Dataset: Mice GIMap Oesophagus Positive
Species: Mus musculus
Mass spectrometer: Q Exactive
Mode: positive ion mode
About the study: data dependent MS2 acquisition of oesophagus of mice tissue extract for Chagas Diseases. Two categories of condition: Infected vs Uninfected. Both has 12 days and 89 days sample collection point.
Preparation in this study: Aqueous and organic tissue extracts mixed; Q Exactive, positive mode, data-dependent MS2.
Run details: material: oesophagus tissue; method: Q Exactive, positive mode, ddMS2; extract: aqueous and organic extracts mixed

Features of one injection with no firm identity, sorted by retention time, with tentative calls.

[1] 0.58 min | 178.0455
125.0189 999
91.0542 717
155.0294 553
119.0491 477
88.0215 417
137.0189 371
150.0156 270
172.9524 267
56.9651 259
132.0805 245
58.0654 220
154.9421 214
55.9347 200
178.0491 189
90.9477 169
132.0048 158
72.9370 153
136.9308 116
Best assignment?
Neutral losses: C2H6O to 132.0048. No confident formula. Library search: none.

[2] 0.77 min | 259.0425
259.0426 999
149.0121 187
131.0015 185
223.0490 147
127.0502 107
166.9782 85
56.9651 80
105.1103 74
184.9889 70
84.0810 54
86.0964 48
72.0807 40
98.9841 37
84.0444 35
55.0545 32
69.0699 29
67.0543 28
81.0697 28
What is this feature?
Fragments with one fitting formula: 127.0502 C5H7N2O2+, 84.0444 C4H6NO+, 55.0545 C4H7+. Commonly read as 84.0444 (glutamate or glutamine fragment), though other structures fit. No confident formula. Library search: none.

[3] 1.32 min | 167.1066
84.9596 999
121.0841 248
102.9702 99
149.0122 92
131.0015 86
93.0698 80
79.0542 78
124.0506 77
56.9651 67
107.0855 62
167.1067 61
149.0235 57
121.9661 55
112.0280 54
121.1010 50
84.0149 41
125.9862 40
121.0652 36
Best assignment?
Ion formula probably C10H15O2+. Some main peaks are unassigned, so the spectrum may be mixed.

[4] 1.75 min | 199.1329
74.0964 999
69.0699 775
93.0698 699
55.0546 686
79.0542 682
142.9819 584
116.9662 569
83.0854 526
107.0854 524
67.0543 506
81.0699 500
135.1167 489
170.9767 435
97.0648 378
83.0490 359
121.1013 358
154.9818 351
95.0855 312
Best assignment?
Ion formula C11H19O3+; adduct and structure open.
Peak assignments: 55.0546 = C4H7+ | 67.0543 = C5H7+ | 69.0699 = C5H9+ | 79.0542 = C6H7+ | 81.0699 = C6H9+ | 83.0490 = C5H7O+ | 83.0854 = C6H11+ | 93.0698 = C7H9+ | 95.0855 = C7H11+ | 97.0648 = C6H9O+ | 107.0854 = C8H11+ (C3H8O3 lost) | 121.1013 = C9H13+ (C2H6O3 lost) | 135.1167 = C10H15+ (CH2O2 + H2O lost)

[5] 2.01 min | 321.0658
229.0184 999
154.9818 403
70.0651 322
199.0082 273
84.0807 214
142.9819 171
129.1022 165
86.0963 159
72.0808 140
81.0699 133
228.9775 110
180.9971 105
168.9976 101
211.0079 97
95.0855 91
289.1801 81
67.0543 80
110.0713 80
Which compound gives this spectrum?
Fragments with one fitting formula: 110.0713 C5H8N3+, 95.0855 C7H11+, 86.0963 C5H12N+, 84.0807 C5H10N+, 81.0699 C6H9+, 72.0808 C4H10N+, 70.0651 C4H8N+, 67.0543 C5H7+. Commonly read as 86.0963 (leucine or isoleucine immonium), 84.0807 (lysine or pipecolate immonium), 70.0651 (proline immonium), though other structures fit. No confident formula. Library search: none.

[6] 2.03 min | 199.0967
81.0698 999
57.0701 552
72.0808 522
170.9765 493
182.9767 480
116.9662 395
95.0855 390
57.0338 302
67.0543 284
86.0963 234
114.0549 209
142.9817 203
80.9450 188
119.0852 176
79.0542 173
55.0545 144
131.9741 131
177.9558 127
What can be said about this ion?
Neutral losses: C5H8O4 to 67.0543. Fragments with one fitting formula: 119.0852 C9H11+, 95.0855 C7H11+, 81.0698 C6H9+, 79.0542 C6H7+, 67.0543 C5H7+, 57.0701 C4H9+, 57.0338 C3H5O+, 55.0545 C4H7+. No confident formula. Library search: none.

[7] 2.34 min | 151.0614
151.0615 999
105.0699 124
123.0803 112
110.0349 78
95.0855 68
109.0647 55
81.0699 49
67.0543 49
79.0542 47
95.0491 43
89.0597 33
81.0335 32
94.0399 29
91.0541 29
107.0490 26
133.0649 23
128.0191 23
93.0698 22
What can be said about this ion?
Ion formula C6H7N4O+; adduct and structure open.

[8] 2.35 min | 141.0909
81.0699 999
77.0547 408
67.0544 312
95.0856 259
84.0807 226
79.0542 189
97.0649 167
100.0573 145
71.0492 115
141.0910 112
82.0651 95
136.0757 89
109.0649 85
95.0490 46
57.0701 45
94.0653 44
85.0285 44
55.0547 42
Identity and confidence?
Neutral losses: CH2O2 to 95.0856, C2H4O2 to 81.0699. Fragments with one fitting formula: 109.0649 C7H9O+, 97.0649 C6H9O+, 95.0856 C7H11+, 84.0807 C5H10N+, 82.0651 C5H8N+, 81.0699 C6H9+, 79.0542 C6H7+, 71.0492 C4H7O+, 67.0544 C5H7+. Commonly read as 84.0807 (lysine or pipecolate immonium), though other structures fit. No confident formula. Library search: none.

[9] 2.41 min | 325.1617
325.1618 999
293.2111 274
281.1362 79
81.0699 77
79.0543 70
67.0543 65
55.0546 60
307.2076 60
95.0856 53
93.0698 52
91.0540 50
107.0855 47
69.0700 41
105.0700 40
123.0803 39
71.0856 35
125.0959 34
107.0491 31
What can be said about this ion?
Fragments with one fitting formula: 125.0959 C8H13O+, 123.0803 C8H11O+, 107.0855 C8H11+, 107.0491 C7H7O+, 105.0700 C8H9+, 95.0856 C7H11+, 93.0698 C7H9+, 91.0540 C7H7+, 81.0699 C6H9+, 79.0543 C6H7+, 71.0856 C5H11+, 69.0700 C5H9+, 67.0543 C5H7+, 55.0546 C4H7+. Commonly read as 91.0540 (benzyl or tropylium), though other structures fit. No confident formula. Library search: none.

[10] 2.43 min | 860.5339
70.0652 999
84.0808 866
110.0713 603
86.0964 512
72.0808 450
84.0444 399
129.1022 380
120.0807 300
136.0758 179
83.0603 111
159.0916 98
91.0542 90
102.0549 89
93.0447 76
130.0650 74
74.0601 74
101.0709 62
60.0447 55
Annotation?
Fragments with one fitting formula: 159.0916 C10H11N2+, 136.0758 C8H10NO+, 130.0650 C9H8N+, 129.1022 C6H13N2O+, 120.0807 C8H10N+, 110.0713 C5H8N3+, 102.0549 C4H8NO2+, 101.0709 C4H9N2O+, 93.0447 C5H5N2+, 91.0542 C7H7+, 86.0964 C5H12N+, 84.0808 C5H10N+, 84.0444 C4H6NO+, 83.0603 C4H7N2+, 74.0601 C3H8NO+, 72.0808 C4H10N+, 70.0652 C4H8N+, 60.0447 C2H6NO+. Commonly read as 136.0758 (tyrosine immonium), 120.0807 (phenylalanine immonium), 110.0713 (histidine immonium), though other structures fit. No confident formula. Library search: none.

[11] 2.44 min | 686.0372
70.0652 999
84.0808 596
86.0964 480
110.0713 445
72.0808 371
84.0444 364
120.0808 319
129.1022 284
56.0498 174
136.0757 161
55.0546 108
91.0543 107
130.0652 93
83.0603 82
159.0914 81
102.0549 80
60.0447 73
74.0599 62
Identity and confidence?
Fragments with one fitting formula: 159.0914 C10H11N2+, 136.0757 C8H10NO+, 130.0652 C9H8N+, 129.1022 C6H13N2O+, 120.0808 C8H10N+, 110.0713 C5H8N3+, 102.0549 C4H8NO2+, 91.0543 C7H7+, 86.0964 C5H12N+, 84.0808 C5H10N+, 84.0444 C4H6NO+, 83.0603 C4H7N2+, 74.0599 C3H8NO+, 72.0808 C4H10N+, 70.0652 C4H8N+, 60.0447 C2H6NO+, 56.0498 C3H6N+, 55.0546 C4H7+. Commonly read as 136.0757 (tyrosine immonium), 120.0808 (phenylalanine immonium), 110.0713 (histidine immonium), though other structures fit. No confident formula. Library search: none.

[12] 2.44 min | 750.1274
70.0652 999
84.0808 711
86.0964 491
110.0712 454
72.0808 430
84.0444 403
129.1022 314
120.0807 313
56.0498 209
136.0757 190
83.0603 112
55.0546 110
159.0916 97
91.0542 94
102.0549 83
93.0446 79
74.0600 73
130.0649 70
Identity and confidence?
Fragments with one fitting formula: 159.0916 C10H11N2+, 136.0757 C8H10NO+, 130.0649 C9H8N+, 129.1022 C6H13N2O+, 120.0807 C8H10N+, 110.0712 C5H8N3+, 102.0549 C4H8NO2+, 93.0446 C5H5N2+, 91.0542 C7H7+, 86.0964 C5H12N+, 84.0808 C5H10N+, 84.0444 C4H6NO+, 83.0603 C4H7N2+, 74.0600 C3H8NO+, 72.0808 C4H10N+, 70.0652 C4H8N+, 56.0498 C3H6N+, 55.0546 C4H7+. Commonly read as 136.0757 (tyrosine immonium), 120.0807 (phenylalanine immonium), 110.0712 (histidine immonium), though other structures fit. No confident formula. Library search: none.

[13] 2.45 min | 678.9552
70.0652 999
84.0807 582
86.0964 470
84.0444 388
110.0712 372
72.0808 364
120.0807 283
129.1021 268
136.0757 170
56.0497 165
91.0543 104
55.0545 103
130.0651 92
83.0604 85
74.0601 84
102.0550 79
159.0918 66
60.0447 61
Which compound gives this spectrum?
Fragments with one fitting formula: 159.0918 C10H11N2+, 136.0757 C8H10NO+, 130.0651 C9H8N+, 129.1021 C6H13N2O+, 120.0807 C8H10N+, 110.0712 C5H8N3+, 102.0550 C4H8NO2+, 91.0543 C7H7+, 86.0964 C5H12N+, 84.0807 C5H10N+, 84.0444 C4H6NO+, 83.0604 C4H7N2+, 74.0601 C3H8NO+, 72.0808 C4H10N+, 70.0652 C4H8N+, 60.0447 C2H6NO+, 56.0497 C3H6N+, 55.0545 C4H7+. Commonly read as 136.0757 (tyrosine immonium), 120.0807 (phenylalanine immonium), 110.0712 (histidine immonium), though other structures fit. No confident formula. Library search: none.

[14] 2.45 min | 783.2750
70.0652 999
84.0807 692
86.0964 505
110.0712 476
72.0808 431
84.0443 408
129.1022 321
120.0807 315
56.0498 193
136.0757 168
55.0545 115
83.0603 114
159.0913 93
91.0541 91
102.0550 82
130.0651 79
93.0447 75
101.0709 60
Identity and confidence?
Fragments with one fitting formula: 159.0913 C10H11N2+, 136.0757 C8H10NO+, 130.0651 C9H8N+, 129.1022 C6H13N2O+, 120.0807 C8H10N+, 110.0712 C5H8N3+, 102.0550 C4H8NO2+, 101.0709 C4H9N2O+, 93.0447 C5H5N2+, 91.0541 C7H7+, 86.0964 C5H12N+, 84.0807 C5H10N+, 84.0443 C4H6NO+, 83.0603 C4H7N2+, 72.0808 C4H10N+, 70.0652 C4H8N+, 56.0498 C3H6N+, 55.0545 C4H7+. Commonly read as 136.0757 (tyrosine immonium), 120.0807 (phenylalanine immonium), 110.0712 (histidine immonium), though other structures fit. No confident formula. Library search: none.

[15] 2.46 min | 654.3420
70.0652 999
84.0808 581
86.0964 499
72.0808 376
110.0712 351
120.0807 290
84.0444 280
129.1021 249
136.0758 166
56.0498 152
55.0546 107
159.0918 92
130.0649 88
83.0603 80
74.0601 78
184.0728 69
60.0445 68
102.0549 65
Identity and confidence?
Fragments with one fitting formula: 159.0918 C10H11N2+, 136.0758 C8H10NO+, 130.0649 C9H8N+, 129.1021 C6H13N2O+, 120.0807 C8H10N+, 110.0712 C5H8N3+, 102.0549 C4H8NO2+, 86.0964 C5H12N+, 84.0808 C5H10N+, 84.0444 C4H6NO+, 83.0603 C4H7N2+, 74.0601 C3H8NO+, 72.0808 C4H10N+, 70.0652 C4H8N+, 60.0445 C2H6NO+, 56.0498 C3H6N+, 55.0546 C4H7+. Commonly read as 136.0758 (tyrosine immonium), 120.0807 (phenylalanine immonium), 110.0712 (histidine immonium), though other structures fit. No confident formula. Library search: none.

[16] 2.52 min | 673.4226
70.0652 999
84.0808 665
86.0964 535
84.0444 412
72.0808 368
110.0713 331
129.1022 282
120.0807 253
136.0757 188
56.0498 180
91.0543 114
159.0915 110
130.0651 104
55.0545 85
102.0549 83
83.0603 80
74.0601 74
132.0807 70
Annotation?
Fragments with one fitting formula: 159.0915 C10H11N2+, 136.0757 C8H10NO+, 132.0807 C9H10N+, 130.0651 C9H8N+, 129.1022 C6H13N2O+, 120.0807 C8H10N+, 110.0713 C5H8N3+, 102.0549 C4H8NO2+, 91.0543 C7H7+, 86.0964 C5H12N+, 84.0808 C5H10N+, 84.0444 C4H6NO+, 83.0603 C4H7N2+, 74.0601 C3H8NO+, 72.0808 C4H10N+, 70.0652 C4H8N+, 56.0498 C3H6N+, 55.0545 C4H7+. Commonly read as 136.0757 (tyrosine immonium), 120.0807 (phenylalanine immonium), 110.0713 (histidine immonium), though other structures fit. No confident formula. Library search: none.

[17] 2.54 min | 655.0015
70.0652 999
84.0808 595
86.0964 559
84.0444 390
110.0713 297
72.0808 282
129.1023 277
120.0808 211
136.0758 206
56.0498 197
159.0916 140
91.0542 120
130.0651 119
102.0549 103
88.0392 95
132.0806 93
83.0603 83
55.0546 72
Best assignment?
Fragments with one fitting formula: 159.0916 C10H11N2+, 136.0758 C8H10NO+, 132.0806 C9H10N+, 130.0651 C9H8N+, 129.1023 C6H13N2O+, 120.0808 C8H10N+, 110.0713 C5H8N3+, 102.0549 C4H8NO2+, 91.0542 C7H7+, 88.0392 C3H6NO2+, 86.0964 C5H12N+, 84.0808 C5H10N+, 84.0444 C4H6NO+, 83.0603 C4H7N2+, 72.0808 C4H10N+, 70.0652 C4H8N+, 56.0498 C3H6N+, 55.0546 C4H7+. Commonly read as 136.0758 (tyrosine immonium), 120.0808 (phenylalanine immonium), 110.0713 (histidine immonium), though other structures fit. No confident formula. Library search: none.

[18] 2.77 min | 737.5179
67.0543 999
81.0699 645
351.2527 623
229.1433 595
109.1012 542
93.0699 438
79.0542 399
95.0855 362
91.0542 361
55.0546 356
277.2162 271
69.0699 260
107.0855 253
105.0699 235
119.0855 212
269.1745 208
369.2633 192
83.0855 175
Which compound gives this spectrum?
Fragments with one fitting formula: 119.0855 C9H11+, 109.1012 C8H13+, 107.0855 C8H11+, 105.0699 C8H9+, 95.0855 C7H11+, 93.0699 C7H9+, 91.0542 C7H7+, 83.0855 C6H11+, 81.0699 C6H9+, 79.0542 C6H7+, 69.0699 C5H9+, 67.0543 C5H7+, 55.0546 C4H7+. Commonly read as 91.0542 (benzyl or tropylium), though other structures fit. No confident formula. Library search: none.

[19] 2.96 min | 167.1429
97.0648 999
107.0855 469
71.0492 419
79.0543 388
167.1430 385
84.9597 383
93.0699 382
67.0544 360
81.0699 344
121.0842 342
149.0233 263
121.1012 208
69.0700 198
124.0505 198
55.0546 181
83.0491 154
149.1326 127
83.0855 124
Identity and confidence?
Ion C11H19O+, likely [M+H]+ of C11H18O; structure open.
Structure candidates for C11H18O [M+H]+, most likely first: 2,4-Undecadienal, CCCCCCC=CC=CC=O: 0.43 | undec-4-en-1-yn-3-ol, C#CC(O)C=CCCCCCC: 0.11 | none of these: 0.46
Peak assignments: 55.0546 = C4H7+ | 67.0544 = C5H7+ | 69.0700 = C5H9+ (C6H10O lost) | 71.0492 = C4H7O+ (C7H12 lost) | 79.0543 = C6H7+ (C5H12O lost) | 81.0699 = C6H9+ (C5H10O lost) | 83.0491 = C5H7O+ (C6H12 lost) | 83.0855 = C6H11+ (C5H8O lost) | 93.0699 = C7H9+ (C4H10O lost) | 97.0648 = C6H9O+ (C5H10 lost) | 107.0855 = C8H11+ (C3H8O lost) | 121.1012 = C9H13+ (C2H6O lost) | 149.1326 = C11H17+ (H2O lost) | 167.1430 = precursor

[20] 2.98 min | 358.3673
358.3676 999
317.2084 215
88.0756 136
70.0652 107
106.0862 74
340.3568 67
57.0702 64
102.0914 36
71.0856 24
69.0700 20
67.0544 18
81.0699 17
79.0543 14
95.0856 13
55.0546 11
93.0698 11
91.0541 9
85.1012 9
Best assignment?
Ion formula C22H48NO2+; adduct and structure open.
Peak assignments: 55.0546 = C4H7+ | 57.0702 = C4H9+ | 67.0544 = C5H7+ | 69.0700 = C5H9+ | 71.0856 = C5H11+ | 79.0543 = C6H7+ | 81.0699 = C6H9+ | 85.1012 = C6H13+ | 93.0698 = C7H9+ | 95.0856 = C7H11+ | 340.3568 = C22H46NO+ (H2O lost) | 358.3676 = precursor

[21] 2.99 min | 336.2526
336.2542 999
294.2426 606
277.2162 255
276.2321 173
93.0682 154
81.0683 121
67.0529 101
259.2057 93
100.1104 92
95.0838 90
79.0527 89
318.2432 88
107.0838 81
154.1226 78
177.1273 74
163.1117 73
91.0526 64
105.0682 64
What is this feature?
Ion formula C20H34NO3+; adduct and structure open. This scan alone may not settle the call.
Peak assignments: 154.1226 = C9H16NO+ | 163.1117 = C11H15O+ | 177.1273 = C12H17O+ | 259.2057 = C18H27O+ (C2H7NO2 lost) | 276.2321 = C18H30NO+ (C2H4O2 lost) | 277.2162 = C18H29O2+ (C2H5NO lost) | 294.2426 = C18H32NO2+ (C2H2O lost) | 318.2432 = C20H32NO2+ (H2O lost) | 336.2542 = precursor

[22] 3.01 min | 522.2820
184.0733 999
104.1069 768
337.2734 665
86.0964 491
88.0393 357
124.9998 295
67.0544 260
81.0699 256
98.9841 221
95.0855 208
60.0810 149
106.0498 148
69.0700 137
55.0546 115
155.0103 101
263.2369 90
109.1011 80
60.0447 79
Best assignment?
Likely the lipid LPS 18:2 (C24H44NO9P, [M+H]+). This scan alone may not settle the call.
Peak assignments: 55.0546 = C4H7+ | 60.0447 = C2H6NO+ | 60.0810 = C3H10N+ | 67.0544 = C5H7+ | 69.0700 = C5H9+ | 81.0699 = C6H9+ | 86.0964 = C5H12N+ | 88.0393 = C3H6NO2+ | 95.0855 = C7H11+ | 98.9841 = H4O4P+ | 104.1069 = C5H14NO+ | 106.0498 = C3H8NO3+ | 109.1011 = C8H13+ | 124.9998 = C2H6O4P+ | 155.0103 = C3H8O5P+ | 184.0733 = C5H15NO4P+ | 263.2369 = C18H31O+ | 337.2734 = C21H37O3+

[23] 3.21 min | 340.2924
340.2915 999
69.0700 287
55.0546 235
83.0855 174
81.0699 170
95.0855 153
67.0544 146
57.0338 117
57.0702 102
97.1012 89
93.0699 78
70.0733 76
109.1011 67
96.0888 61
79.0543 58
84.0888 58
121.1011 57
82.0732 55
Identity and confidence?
Fragments with one fitting formula: 121.1011 C9H13+, 109.1011 C8H13+, 97.1012 C7H13+, 95.0855 C7H11+, 93.0699 C7H9+, 83.0855 C6H11+, 81.0699 C6H9+, 79.0543 C6H7+, 69.0700 C5H9+, 67.0544 C5H7+, 57.0702 C4H9+, 57.0338 C3H5O+, 55.0546 C4H7+. No confident formula. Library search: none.

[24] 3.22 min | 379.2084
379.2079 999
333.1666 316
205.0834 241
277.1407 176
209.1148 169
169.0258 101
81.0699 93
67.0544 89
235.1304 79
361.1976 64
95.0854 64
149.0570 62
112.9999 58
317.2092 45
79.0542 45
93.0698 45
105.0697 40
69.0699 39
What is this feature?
Tentatively the lipid FA 18:3;O4 methyl ester (C19H32O6, [M+Na]+).
Peak assignments: 67.0544 = C5H7+ | 69.0699 = C5H9+ | 79.0542 = C6H7+ | 81.0699 = C6H9+ | 93.0698 = C7H9+ | 95.0854 = C7H11+ | 105.0697 = C8H9+ | 149.0570 = C7H10NaO2+ | 205.0834 = C10H14NaO3+ | 209.1148 = C10H18NaO3+ | 235.1304 = C12H20NaO3+ | 277.1407 = C14H22NaO4+ | 317.2092 = C18H30NaO3+ (CH2O3 lost) | 333.1666 = C17H26NaO5+ (C2H6O lost) | 361.1976 = C19H30NaO5+ (H2O lost) | 379.2079 = precursor

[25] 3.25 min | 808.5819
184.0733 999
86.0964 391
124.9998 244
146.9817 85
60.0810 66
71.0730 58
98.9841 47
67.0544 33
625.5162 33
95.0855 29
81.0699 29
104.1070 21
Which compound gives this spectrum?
Ion formula probably C44H84NNaO8P+.
Peak assignments: 60.0810 = C3H10N+ | 86.0964 = C5H12N+ | 146.9817 = C2H5NaO4P+
